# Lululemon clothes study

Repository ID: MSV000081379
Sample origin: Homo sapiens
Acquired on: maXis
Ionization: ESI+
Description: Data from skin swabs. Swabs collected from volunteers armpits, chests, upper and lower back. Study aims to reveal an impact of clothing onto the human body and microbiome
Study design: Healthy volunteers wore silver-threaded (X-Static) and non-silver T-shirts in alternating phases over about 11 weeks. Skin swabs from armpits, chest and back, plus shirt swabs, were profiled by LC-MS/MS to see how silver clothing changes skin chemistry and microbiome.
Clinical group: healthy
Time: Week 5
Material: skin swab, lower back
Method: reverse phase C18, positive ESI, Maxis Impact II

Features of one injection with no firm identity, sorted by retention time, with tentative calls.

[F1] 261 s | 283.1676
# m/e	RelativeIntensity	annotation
107.0503	98.7	C7H7O+
133.0646	13.5	C9H9O+
147.0795	13.5	C10H11O+
156.0294	13.5
187.1091	15.6
187.1473	9.6	C14H19+
189.1279	44.8	C13H17O+
190.1258	13.5
238.0503	10.9
247.0818	10.0
248.9385	8.7
252.0968	10.4
265.1723	11.7
283.1692	100.0	precursor
Assignment: Composition C19H23O2+; not identified further. This scan alone may not settle the call. Confidence 0.93.

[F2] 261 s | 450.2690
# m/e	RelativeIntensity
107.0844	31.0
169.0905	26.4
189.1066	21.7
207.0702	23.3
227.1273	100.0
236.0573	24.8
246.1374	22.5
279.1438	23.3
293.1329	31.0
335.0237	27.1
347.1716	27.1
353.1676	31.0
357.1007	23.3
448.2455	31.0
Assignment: Composition C21H40NO9+; not identified further. This scan alone may not settle the call.

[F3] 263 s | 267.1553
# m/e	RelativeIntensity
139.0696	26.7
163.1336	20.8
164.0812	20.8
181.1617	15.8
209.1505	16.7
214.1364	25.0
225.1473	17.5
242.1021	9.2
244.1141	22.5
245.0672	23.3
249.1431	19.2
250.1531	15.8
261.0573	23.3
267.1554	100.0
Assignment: Losses from the precursor: H2O to 249.1431, C2H2O to 225.1473.

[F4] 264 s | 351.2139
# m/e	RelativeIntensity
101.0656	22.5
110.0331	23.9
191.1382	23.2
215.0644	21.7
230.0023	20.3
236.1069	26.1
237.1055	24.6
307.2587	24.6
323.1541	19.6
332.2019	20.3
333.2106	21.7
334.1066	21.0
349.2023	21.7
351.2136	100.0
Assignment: Ion formula probably C20H31O5+. This scan alone may not settle the call. Some main peaks are unassigned, so the spectrum may be mixed.

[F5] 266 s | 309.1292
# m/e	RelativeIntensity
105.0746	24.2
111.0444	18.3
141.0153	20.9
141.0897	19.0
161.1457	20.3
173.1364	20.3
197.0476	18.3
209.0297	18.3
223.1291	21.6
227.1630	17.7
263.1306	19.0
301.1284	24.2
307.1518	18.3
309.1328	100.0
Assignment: Ion formula probably C14H22NaO6+. This ion alone may not settle the call. Some main peaks are unassigned, so the spectrum may be mixed.

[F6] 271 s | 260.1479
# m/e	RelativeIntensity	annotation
113.0299	14.5
113.0600	100.0	C6H9O2+
114.0635	24.6
129.0254	10.1
142.9978	9.2	C5H3O5+
143.1073	9.6	C8H15O2+
211.1193	12.3
216.1314	7.9
221.0484	7.5
243.1195	10.1
243.2810	2.6
249.0394	10.1
Assignment: Ion formula probably C12H22NO5+. This scan alone may not settle the call. Confidence 0.88.
Structure candidates for C12H18O5 [M+NH4]+, most likely first: C=C(C)C(=O)OCCOCCOC(=O)C(=C)C, p=0.08; dipropylene glycol diacrylate, C=CC(=O)OC(CC)OC(CC)OC(=O)C=C, p=0.05; something else, p=0.87

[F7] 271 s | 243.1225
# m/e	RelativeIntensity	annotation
112.9410	4.6
113.0399	25.9	C9H5+
113.0584	100.0	C6H9O2+
113.0871	10.9
114.0611	18.2
115.0609	6.3
153.1303	11.2
163.0624	9.8
188.9910	6.1
203.9871	5.2
206.0887	11.5
222.1156	9.5
226.1764	7.2
235.0796	9.5
Assignment: Ion formula probably C12H19O5+. This ion alone may not settle the call. Confidence 0.88.

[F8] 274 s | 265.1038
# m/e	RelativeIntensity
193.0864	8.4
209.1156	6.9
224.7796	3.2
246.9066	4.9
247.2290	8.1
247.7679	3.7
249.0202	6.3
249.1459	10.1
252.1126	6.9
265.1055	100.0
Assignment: Ion formula probably C12H18NaO5+. This ion alone may not settle the call.

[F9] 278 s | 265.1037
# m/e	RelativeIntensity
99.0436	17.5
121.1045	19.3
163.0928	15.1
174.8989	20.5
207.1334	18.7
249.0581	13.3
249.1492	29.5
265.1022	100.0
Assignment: Ion formula probably C12H18NaO5+. This ion alone may not settle the call.

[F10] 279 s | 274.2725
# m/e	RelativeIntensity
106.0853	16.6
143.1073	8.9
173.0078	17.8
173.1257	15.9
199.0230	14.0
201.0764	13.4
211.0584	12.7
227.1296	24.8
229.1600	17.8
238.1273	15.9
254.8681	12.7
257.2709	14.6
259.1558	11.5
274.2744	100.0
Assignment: Ion formula probably C16H36NO2+. This scan alone may not settle the call.

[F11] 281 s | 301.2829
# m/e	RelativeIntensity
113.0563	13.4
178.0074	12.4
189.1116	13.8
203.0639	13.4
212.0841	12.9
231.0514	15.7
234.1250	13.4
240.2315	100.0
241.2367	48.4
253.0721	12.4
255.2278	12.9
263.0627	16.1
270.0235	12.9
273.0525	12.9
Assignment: Composition C17H37N2O2+; not identified further. This scan alone may not settle the call. Some main peaks are unassigned, so the spectrum may be mixed.

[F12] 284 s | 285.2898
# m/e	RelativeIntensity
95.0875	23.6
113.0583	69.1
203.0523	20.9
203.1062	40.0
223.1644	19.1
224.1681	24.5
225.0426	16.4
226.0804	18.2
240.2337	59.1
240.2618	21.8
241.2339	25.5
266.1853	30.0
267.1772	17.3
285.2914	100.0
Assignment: Composition C17H37N2O+; not identified further. This scan alone may not settle the call. Some main peaks are unassigned, so the spectrum may be mixed.

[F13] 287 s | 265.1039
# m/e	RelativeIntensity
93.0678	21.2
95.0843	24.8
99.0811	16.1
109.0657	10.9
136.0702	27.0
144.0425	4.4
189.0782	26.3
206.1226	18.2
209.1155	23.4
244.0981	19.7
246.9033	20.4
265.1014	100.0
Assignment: Ion formula probably C12H18NaO5+. This ion alone may not settle the call.

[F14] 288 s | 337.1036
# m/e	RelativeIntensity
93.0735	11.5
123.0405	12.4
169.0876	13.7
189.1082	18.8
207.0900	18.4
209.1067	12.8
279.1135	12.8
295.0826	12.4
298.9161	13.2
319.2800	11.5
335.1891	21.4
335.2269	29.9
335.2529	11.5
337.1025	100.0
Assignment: Composition C18H18NaO5+; not identified further. This ion alone may not settle the call. Some main peaks are unassigned, so the spectrum may be mixed.

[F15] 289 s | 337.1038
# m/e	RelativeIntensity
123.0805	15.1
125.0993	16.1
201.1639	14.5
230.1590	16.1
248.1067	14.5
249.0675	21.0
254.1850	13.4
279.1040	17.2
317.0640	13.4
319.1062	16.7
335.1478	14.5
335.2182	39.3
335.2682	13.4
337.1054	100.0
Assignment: Composition C18H18NaO5+; not identified further. This ion alone may not settle the call.

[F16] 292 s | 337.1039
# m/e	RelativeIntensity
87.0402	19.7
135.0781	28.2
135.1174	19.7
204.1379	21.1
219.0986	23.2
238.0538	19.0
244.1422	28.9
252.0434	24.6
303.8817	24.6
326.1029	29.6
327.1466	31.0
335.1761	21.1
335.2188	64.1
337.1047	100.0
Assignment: Composition C18H18NaO5+; not identified further. This ion alone may not settle the call. Some main peaks are unassigned, so the spectrum may be mixed.

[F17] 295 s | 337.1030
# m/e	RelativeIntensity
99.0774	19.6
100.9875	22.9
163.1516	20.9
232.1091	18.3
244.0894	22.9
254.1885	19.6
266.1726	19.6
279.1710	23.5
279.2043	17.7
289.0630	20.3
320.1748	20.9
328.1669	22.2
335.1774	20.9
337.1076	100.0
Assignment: Composition C18H18NaO5+; not identified further. This ion alone may not settle the call. Some main peaks are unassigned, so the spectrum may be mixed.

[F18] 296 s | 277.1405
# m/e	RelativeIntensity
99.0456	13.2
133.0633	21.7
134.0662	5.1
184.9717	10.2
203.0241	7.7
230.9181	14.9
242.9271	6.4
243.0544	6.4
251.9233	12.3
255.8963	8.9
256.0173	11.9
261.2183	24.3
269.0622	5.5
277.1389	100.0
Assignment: Composition C14H22NaO4+; not identified further. This ion alone may not settle the call.

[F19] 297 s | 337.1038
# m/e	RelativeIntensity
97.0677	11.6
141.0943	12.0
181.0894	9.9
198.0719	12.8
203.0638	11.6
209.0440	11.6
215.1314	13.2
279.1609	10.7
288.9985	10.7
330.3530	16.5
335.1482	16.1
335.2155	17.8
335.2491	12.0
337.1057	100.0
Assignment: Composition C18H18NaO5+; not identified further. This ion alone may not settle the call.

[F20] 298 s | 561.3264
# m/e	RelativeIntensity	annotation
149.0911	36.2
213.1119	58.5	C11H17O4+
227.1301	71.0	C12H19O4+
228.1273	51.3
233.0748	33.5
245.1377	37.5	C12H21O5+
323.1785	27.0
355.2126	77.0	C19H31O6+
369.2269	39.5	C20H33O6+
373.2188	84.2	C19H33O7+
374.2250	59.2
387.2357	32.2	C20H35O7+
543.3120	100.0	C28H47O10+
559.3238	28.3
Assignment: Ion formula probably C28H49O11+.

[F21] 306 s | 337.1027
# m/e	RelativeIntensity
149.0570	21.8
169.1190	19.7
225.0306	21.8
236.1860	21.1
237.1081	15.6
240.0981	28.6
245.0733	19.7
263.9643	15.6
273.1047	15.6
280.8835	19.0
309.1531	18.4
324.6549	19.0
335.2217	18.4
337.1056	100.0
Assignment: Ion formula probably C18H18NaO5+. This ion alone may not settle the call. Some main peaks are unassigned, so the spectrum may be mixed.

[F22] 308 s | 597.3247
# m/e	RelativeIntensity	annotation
183.1004	7.9
187.0957	5.9
189.1114	6.1	C9H17O4+
199.1346	5.6	C11H19O3+
227.1342	8.6
337.0997	6.6
390.1986	4.9
409.2213	19.3
410.2306	6.9
437.2175	8.0	C21H34NaO8+
477.2638	6.9
479.2366	5.1
595.3447	13.5
597.3274	100.0	precursor
Assignment: Ion formula probably C29H50NaO11+.

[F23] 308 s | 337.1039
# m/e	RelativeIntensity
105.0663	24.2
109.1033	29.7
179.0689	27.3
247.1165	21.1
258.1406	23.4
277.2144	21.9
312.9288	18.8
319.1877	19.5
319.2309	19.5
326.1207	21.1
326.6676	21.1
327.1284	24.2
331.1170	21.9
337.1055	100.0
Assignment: Ion formula probably C18H18NaO5+. This ion alone may not settle the call. Some main peaks are unassigned, so the spectrum may be mixed.

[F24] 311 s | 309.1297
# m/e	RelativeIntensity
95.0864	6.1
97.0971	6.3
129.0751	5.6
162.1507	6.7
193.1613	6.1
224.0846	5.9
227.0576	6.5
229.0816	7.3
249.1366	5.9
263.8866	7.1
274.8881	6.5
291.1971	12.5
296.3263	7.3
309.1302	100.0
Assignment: Ion formula probably C14H22NaO6+. This ion alone may not settle the call.

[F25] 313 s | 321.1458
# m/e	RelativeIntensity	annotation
97.1018	29.9	C7H13+
101.0996	23.9
183.0295	27.6	C8H7O5+
189.1125	48.5	C9H17O4+
191.0370	27.6
209.0469	61.2
227.0589	100.0
227.1309	36.6
245.0716	58.2
246.0629	24.6
263.0809	93.3
281.0975	38.1
301.1020	23.9
321.1447	90.3	precursor
Assignment: Ion formula probably C16H21N2O5+. This spectrum alone may not be enough to confirm it. Confidence 0.57.
Structure candidates for C16H20N2O5 [M+H]+, most likely first: Cc1ncc(CO)c(Cc2nc(C)c(O)c(CO)c2CO)c1O, p=0.17; Cc1ncc(CO)c(CO)c1Oc1c(C)ncc(CO)c1CO, p=0.03; something else, p=0.80

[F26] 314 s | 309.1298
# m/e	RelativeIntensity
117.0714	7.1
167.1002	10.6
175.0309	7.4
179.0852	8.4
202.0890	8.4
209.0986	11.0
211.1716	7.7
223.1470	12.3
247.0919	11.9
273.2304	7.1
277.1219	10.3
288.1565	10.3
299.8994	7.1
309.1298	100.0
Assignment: Composition C14H22NaO6+; not identified further. This ion alone may not settle the call.

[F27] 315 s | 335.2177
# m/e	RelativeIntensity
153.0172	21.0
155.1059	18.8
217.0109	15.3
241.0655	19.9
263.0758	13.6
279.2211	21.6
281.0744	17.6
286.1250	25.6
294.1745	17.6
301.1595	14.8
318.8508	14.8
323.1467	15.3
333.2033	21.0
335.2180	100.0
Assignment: Ion formula probably C18H32NaO4+. This ion alone may not settle the call. Some main peaks are unassigned, so the spectrum may be mixed.

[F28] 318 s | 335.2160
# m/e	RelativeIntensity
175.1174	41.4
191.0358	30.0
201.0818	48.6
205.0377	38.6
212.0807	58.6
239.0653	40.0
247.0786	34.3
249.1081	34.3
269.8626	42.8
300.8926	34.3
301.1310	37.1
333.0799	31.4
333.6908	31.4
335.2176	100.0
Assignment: Ion formula probably C18H32NaO4+. This ion alone may not settle the call. Some main peaks are unassigned, so the spectrum may be mixed.

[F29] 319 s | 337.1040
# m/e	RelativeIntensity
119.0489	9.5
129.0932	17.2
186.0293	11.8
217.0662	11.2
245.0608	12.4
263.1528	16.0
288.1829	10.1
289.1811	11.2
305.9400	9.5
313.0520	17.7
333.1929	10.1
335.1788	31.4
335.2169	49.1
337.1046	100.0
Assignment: Ion formula probably C18H18NaO5+. This ion alone may not settle the call.
